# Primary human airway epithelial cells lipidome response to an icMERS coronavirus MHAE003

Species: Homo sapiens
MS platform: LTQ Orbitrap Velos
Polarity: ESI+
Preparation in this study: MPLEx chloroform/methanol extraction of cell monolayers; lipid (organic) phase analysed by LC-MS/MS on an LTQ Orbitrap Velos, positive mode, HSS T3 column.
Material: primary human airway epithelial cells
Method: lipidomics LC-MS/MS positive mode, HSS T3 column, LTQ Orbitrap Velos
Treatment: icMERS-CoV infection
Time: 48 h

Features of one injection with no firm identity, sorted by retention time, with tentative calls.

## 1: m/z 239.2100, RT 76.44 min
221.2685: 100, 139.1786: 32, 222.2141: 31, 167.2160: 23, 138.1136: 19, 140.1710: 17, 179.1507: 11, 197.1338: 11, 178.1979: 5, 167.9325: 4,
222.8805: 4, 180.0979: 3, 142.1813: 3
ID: Ion formula C14H27N2O+; adduct and structure open. This scan alone may not settle the call. Much of the strong signal is not assigned to this ion.

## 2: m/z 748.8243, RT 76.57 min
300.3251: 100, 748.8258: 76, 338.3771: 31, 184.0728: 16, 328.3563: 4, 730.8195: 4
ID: Candidate ion formulas, none certain: C51H106NO+ (score 0.85, explains 63%). If C51H106NO+: peaks explained: 338.3771 C23H48N+, 328.3563 C21H46NO+, 300.3251 C19H42NO+. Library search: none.

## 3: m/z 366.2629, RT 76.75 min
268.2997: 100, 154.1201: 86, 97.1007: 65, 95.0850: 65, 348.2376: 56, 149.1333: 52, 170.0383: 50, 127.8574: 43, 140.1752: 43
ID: Best ion formula, uncertain: C21H36NO4+. This scan alone may not settle the call.

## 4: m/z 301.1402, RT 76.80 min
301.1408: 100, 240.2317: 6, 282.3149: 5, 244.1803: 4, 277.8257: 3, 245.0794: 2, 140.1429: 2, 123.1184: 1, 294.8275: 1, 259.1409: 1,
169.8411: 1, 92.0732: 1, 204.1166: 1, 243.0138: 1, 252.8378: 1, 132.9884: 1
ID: Precursor loses C4H8 to 245.0794. By mass alone: 140.1429 C9H18N+. Formula: undetermined. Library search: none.

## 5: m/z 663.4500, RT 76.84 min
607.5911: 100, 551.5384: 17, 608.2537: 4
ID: Ion formula C42H64O4P+; adduct and structure open. This scan alone may not settle the call. Much of the strong signal is not assigned to this ion.

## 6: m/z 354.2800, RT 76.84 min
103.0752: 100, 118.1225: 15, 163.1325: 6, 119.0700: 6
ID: By mass alone: 163.1325 C8H19O3+, 119.0700 C5H11O3+, 118.1225 C6H16NO+. Formula: undetermined. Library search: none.

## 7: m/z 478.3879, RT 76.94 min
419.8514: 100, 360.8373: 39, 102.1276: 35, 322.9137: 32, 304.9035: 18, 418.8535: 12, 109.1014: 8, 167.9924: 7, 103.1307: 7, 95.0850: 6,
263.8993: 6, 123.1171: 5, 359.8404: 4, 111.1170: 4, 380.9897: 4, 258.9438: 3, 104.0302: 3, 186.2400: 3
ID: By mass alone: 123.1171 C9H15+, 109.1014 C8H13+, 102.1276 C6H16N+, 95.0850 C7H11+. Formula: undetermined. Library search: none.

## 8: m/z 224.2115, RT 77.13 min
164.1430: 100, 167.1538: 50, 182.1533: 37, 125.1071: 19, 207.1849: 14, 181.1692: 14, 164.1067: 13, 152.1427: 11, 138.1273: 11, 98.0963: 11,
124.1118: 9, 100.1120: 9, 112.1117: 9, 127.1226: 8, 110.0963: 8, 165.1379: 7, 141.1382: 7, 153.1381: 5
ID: Ion C13H26N3+, likely [M+H]+ of C13H25N3; structure open.
Ranked candidates for C13H25N3 [M+H]+: CC(C)C1N2CC3(C)CN1CC(C)(C2)C3N 0.11; other 0.89
Peak assignments: 207.1849 = C13H23N2+ loss of NH3; 181.1692 = C11H21N2+ loss of C2H5N; 167.1538 = C10H19N2+ loss of C3H7N; 165.1379 = C10H17N2+ loss of C3H9N; 164.1430 = C11H18N+ loss of C2H8N2; 153.1381 = C9H17N2+ loss of C4H9N; 152.1427 = C10H18N+ loss of C3H8N2; 141.1382 = C8H17N2+ loss of C5H9N; 138.1273 = C9H16N+ loss of C4H10N2; 127.1226 = C7H15N2+ loss of C6H11N; 125.1071 = C7H13N2+ loss of C6H13N; 124.1118 = C8H14N+; 112.1117 = C7H14N+; 110.0963 = C7H12N+; 100.1120 = C6H14N+; 98.0963 = C6H12N+
